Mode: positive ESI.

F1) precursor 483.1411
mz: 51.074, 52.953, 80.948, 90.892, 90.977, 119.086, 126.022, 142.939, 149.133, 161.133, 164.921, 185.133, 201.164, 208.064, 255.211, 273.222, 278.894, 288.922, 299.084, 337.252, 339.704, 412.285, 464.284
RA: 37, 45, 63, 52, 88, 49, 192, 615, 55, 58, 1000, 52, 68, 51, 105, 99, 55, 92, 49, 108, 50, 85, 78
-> Fragments with one fitting formula: 161.133 C12H17+, 149.133 C11H17+. No confident formula. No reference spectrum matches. Retention time: 240 s.

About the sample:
Species: Homo sapiens
Instrument: Q Exactive
Study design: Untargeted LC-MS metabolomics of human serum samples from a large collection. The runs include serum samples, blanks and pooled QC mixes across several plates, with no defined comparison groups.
Material: serum
Study: U19 T1000 Serum Untargeted Metabolomics
